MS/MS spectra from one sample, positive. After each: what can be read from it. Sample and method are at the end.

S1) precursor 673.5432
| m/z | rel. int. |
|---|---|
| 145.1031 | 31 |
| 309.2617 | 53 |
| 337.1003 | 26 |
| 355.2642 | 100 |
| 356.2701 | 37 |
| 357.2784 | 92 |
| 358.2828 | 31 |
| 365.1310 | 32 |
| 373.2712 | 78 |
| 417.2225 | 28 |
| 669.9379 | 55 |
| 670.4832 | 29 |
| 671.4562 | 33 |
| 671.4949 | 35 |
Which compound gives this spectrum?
Best ion formula, uncertain: C42H73O6+. A better scan would help confirm this. It comes off at 8.6 min.

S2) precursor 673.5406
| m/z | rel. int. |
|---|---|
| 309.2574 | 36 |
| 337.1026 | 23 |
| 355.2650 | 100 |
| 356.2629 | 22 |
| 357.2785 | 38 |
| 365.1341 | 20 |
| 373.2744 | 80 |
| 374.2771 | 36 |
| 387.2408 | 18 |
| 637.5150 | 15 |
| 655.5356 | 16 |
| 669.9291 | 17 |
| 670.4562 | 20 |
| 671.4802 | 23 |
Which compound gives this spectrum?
The ion is C42H73O6+. A better scan would help confirm this. It comes off at 8.6 min.

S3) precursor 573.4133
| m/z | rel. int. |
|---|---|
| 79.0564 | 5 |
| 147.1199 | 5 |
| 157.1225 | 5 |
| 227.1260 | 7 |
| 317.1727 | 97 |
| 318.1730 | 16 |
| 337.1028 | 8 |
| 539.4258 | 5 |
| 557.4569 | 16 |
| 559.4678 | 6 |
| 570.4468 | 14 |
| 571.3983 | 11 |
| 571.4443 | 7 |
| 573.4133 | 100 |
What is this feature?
Best ion formula, uncertain: C35H57O6+. A better scan would help confirm this. It comes off at 8.7 min.
Peak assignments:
157.1225 = C9H17O2+
317.1727 = C19H25O4+
573.4133 = C35H57O6+ precursor

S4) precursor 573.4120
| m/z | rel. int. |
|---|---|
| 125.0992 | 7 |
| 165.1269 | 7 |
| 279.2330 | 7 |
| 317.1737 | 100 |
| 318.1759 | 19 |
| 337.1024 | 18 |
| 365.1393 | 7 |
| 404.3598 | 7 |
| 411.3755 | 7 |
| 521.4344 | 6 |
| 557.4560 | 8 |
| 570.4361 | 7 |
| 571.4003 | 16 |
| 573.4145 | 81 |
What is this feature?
Best ion formula, uncertain: C33H58NaO6+. It comes off at 8.7 min.

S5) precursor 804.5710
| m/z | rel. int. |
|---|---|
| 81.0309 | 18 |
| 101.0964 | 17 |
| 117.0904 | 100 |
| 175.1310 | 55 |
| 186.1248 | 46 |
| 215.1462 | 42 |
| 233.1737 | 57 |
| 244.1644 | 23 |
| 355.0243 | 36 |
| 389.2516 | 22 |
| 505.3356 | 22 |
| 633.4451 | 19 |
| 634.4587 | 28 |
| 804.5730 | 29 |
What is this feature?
By mass alone: 101.0964 C6H13O+. No formula scored well. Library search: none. It comes off at 8.7 min.

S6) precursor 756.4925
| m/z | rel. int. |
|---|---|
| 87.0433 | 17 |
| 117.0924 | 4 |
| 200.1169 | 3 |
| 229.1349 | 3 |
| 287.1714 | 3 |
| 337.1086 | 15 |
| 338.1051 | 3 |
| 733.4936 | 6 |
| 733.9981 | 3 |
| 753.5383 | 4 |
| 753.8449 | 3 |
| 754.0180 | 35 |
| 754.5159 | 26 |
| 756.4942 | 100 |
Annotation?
By mass alone: 87.0433 C4H7O2+. No formula scored well. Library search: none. It comes off at 8.7 min.

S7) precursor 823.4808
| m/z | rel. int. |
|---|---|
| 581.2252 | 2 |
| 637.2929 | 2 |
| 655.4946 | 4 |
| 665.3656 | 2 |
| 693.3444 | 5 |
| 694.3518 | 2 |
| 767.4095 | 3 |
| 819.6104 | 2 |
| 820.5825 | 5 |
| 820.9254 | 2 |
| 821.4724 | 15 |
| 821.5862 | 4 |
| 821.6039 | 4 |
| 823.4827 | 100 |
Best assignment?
Best ion formula, uncertain: C42H72NaO14+. A better scan would help confirm this. It comes off at 8.7 min.

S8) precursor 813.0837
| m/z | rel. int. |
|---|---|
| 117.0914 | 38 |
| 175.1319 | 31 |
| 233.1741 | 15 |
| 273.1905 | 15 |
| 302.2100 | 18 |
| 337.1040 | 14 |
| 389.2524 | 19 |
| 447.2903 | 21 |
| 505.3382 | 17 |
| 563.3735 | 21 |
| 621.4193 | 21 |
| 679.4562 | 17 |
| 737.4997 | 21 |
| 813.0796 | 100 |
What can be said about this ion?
By mass alone: 117.0914 C6H13O2+. No formula scored well. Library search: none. It comes off at 8.7 min.

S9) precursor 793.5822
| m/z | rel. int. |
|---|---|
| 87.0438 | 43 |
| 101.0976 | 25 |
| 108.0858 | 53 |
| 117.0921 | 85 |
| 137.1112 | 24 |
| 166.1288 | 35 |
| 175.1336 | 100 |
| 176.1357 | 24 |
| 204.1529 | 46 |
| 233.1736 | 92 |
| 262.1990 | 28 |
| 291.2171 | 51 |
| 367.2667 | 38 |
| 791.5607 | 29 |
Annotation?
By mass alone: 87.0438 C4H7O2+. No formula scored well. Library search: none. It comes off at 8.8 min.

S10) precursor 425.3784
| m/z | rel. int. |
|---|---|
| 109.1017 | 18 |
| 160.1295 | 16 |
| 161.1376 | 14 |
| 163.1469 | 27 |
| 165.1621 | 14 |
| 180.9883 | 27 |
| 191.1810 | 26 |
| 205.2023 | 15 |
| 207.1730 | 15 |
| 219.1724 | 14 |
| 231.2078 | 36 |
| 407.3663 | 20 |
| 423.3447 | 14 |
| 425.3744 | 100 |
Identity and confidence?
Best ion formula, uncertain: C30H49O+. It comes off at 8.8 min.

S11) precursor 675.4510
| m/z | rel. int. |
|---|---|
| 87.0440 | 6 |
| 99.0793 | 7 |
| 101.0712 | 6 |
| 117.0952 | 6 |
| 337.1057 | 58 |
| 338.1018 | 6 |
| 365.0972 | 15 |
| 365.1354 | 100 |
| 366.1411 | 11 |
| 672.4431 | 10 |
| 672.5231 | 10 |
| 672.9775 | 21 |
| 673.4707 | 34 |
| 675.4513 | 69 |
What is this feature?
By mass alone: 101.0712 C4H9N2O+, 87.0440 C4H7O2+. No formula scored well. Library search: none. It comes off at 8.8 min.

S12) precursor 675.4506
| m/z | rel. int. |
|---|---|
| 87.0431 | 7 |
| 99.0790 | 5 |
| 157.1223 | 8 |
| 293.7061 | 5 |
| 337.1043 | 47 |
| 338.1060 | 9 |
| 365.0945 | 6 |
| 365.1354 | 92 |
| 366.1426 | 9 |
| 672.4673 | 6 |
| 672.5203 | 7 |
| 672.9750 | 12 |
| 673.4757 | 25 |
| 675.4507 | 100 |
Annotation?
By mass alone: 157.1223 C9H17O2+, 87.0431 C4H7O2+. No formula scored well. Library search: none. It comes off at 8.8 min.

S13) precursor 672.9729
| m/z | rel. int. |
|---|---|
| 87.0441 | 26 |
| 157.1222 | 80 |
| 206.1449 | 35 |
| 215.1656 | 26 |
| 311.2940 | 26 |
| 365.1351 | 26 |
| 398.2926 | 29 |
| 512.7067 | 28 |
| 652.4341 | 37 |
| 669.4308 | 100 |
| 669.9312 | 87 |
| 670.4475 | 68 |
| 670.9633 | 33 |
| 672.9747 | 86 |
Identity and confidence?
By mass alone: 157.1222 C9H17O2+, 87.0441 C4H7O2+. No formula scored well. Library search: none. It comes off at 8.8 min.

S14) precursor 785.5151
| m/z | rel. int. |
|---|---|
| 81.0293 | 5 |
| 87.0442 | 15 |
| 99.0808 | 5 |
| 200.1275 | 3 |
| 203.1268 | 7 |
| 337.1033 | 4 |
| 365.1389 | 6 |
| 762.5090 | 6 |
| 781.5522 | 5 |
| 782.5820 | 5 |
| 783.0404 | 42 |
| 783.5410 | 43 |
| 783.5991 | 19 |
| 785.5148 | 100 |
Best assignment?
By mass alone: 99.0808 C6H11O+, 87.0442 C4H7O2+. No formula scored well. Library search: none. It comes off at 8.8 min.

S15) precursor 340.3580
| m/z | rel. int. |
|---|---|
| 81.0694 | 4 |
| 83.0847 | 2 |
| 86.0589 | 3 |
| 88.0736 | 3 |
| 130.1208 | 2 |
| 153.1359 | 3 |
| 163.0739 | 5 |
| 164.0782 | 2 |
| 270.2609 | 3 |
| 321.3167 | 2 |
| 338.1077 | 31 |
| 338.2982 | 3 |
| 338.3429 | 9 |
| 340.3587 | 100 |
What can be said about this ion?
By mass alone: 83.0847 C6H11+, 81.0694 C6H9+. No formula scored well. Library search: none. It comes off at 8.8 min.

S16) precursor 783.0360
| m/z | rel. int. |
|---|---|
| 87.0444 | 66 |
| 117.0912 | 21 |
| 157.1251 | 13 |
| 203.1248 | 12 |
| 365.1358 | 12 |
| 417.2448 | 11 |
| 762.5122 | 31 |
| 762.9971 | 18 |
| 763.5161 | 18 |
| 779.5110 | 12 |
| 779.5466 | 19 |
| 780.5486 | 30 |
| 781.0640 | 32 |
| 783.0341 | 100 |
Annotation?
By mass alone: 117.0912 C6H13O2+, 87.0444 C4H7O2+. No formula scored well. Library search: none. It comes off at 8.9 min.

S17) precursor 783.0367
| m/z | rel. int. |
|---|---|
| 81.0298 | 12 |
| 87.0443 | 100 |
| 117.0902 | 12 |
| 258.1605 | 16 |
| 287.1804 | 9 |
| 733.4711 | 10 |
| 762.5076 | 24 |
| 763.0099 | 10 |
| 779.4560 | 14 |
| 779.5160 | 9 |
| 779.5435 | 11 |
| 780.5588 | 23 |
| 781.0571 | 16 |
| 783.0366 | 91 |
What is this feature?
By mass alone: 87.0443 C4H7O2+. No formula scored well. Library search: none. It comes off at 8.9 min.

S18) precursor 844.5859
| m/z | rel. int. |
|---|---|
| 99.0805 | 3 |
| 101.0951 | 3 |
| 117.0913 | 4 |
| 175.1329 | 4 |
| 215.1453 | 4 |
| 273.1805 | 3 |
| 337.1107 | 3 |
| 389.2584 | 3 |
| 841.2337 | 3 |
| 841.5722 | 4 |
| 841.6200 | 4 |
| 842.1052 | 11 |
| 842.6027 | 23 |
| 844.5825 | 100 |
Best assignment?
By mass alone: 117.0913 C6H13O2+, 99.0805 C6H11O+. No formula scored well. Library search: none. It comes off at 8.9 min.

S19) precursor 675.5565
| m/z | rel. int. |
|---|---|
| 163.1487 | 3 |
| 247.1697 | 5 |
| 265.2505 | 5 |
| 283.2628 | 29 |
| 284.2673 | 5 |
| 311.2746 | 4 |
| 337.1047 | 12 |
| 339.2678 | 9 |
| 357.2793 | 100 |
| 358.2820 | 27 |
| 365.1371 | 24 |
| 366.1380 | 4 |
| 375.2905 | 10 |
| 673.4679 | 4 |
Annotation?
C42H75O6+; most likely C42H74O6 as [M+H]+. No structure assigned. It comes off at 8.9 min.
Possible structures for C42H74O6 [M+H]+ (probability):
CCCCCCC(O)CCCCCCCCCCC(=O)OC1CCC2(C)C(CCC3C2CC(O)C2(C)C(C(C)CCC(=O)O)CCC32)C1 (in silico): 0.08
CCCCCCC(O)CCCCCCCCCCC(=O)OC1CCC2(C)C(C1)CC(O)C1C2CCC2(C)C(C(C)CCC(=O)O)CCC12 (in silico): 0.06
none of these: 0.86
Peak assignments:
247.1697 = C16H23O2+
283.2628 = C18H35O2+
339.2678 = C24H35O+
357.2793 = C24H37O2+

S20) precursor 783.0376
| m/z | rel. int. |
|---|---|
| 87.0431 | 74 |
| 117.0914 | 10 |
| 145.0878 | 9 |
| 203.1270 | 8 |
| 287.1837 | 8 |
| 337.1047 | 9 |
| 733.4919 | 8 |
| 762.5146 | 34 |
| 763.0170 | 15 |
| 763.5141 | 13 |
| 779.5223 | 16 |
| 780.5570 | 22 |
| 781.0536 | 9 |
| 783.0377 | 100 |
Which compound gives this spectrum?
By mass alone: 117.0914 C6H13O2+, 87.0431 C4H7O2+. No formula scored well. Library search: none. It comes off at 8.9 min.

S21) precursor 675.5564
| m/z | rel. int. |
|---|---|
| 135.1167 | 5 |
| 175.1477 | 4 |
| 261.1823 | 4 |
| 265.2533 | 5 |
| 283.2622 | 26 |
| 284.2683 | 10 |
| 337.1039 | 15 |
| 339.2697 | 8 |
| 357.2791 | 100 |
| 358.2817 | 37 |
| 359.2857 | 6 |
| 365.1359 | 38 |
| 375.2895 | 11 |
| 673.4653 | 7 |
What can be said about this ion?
Best ion formula, uncertain: C42H75O6+. It comes off at 8.9 min.
Possible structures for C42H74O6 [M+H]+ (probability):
CCCCCCC(O)CCCCCCCCCCC(=O)OC1CCC2(C)C(CCC3C2CC(O)C2(C)C(C(C)CCC(=O)O)CCC32)C1 (in silico): 0.07
CCCCCCC(O)CCCCCCCCCCC(=O)OC1CCC2(C)C(C1)CC(O)C1C2CCC2(C)C(C(C)CCC(=O)O)CCC12 (in silico): 0.04
none of these: 0.89
Peak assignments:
135.1167 = C10H15+
175.1477 = C13H19+
265.2533 = C18H33O+
283.2622 = C18H35O2+
357.2791 = C24H37O2+
375.2895 = C24H39O3+

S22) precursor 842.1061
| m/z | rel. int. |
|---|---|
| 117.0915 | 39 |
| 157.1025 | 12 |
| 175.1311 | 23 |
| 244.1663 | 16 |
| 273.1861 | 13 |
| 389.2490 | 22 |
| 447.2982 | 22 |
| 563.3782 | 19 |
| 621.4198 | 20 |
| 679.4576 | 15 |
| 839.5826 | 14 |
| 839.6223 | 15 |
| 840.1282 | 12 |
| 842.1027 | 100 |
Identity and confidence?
By mass alone: 117.0915 C6H13O2+. No formula scored well. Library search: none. It comes off at 8.9 min.

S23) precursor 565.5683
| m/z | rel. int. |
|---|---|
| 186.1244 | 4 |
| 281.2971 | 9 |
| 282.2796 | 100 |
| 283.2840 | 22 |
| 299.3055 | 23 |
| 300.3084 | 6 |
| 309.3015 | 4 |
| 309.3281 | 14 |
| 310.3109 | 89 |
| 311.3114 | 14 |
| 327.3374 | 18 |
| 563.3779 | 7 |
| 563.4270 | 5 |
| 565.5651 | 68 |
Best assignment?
Likely N-[2-(hexadecanoylamino)ethyl]octadecanamide, CCCCCCCCCCCCCCCCCC(=O)NCCNC(=O)CCCCCCCCCCCCCCC or a close isomer (C36H72N2O2, [M+H]+). It comes off at 8.9 min.
Possible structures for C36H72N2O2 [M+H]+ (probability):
N-[2-(hexadecanoylamino)ethyl]octadecanamide, CCCCCCCCCCCCCCCCCC(=O)NCCNC(=O)CCCCCCCCCCCCCCC: 0.72
none of these: 0.28
Peak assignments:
282.2796 = C18H36NO+
299.3055 = C18H39N2O+
310.3109 = C20H40NO+
327.3374 = C20H43N2O+
565.5651 = C36H73N2O2+ precursor

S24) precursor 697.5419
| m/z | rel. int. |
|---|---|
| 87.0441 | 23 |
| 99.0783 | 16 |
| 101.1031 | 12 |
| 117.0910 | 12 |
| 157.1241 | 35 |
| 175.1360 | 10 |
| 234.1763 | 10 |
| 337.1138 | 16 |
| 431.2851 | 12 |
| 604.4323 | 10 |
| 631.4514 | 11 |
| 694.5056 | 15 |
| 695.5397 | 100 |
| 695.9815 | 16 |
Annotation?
By mass alone: 117.0910 C6H13O2+, 87.0441 C4H7O2+. No formula scored well. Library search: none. It comes off at 8.9 min.

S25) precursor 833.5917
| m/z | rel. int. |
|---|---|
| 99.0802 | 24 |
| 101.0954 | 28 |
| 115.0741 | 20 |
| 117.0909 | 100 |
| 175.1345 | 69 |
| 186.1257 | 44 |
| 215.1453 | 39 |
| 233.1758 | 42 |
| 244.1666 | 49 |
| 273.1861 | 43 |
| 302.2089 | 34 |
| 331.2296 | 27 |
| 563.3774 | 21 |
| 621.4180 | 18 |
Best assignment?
By mass alone: 117.0909 C6H13O2+, 99.0802 C6H11O+. No formula scored well. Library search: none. It comes off at 8.9 min.

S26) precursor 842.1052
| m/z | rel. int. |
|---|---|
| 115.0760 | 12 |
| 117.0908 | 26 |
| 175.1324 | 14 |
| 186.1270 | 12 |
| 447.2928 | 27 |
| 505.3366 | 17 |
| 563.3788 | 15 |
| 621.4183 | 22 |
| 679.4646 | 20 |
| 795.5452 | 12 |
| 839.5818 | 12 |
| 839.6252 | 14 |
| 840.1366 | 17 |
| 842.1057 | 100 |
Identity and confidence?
By mass alone: 117.0908 C6H13O2+. No formula scored well. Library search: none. It comes off at 8.9 min.

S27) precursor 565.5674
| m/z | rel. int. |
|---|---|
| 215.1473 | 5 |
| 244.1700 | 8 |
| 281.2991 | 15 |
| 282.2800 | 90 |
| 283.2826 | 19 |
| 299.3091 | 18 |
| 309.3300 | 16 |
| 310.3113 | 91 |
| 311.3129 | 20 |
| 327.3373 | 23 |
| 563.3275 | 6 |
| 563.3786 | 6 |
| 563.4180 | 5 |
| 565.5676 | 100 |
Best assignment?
The ion is C36H73N2O2+. A better scan would help confirm this. It comes off at 8.9 min.

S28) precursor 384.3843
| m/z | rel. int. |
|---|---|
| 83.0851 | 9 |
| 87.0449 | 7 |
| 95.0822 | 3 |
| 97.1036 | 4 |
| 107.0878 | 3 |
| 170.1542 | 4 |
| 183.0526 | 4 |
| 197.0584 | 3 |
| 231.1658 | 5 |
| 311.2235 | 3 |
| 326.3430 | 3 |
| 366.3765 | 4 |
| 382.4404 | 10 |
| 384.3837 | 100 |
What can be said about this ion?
Best ion formula, uncertain: C24H50NO2+. It comes off at 8.9 min.

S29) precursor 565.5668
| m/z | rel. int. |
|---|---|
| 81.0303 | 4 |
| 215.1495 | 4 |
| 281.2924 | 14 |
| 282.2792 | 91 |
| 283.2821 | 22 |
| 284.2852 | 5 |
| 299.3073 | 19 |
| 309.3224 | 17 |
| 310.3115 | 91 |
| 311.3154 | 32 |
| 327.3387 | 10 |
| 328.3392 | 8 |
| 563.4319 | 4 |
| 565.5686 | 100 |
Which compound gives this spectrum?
The ion is C36H73N2O2+. A better scan would help confirm this. It comes off at 8.9 min.

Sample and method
Sample origin: Homo sapiens
MS platform: maXis
Material: feces
Data set: Danone fermentation study
MassIVE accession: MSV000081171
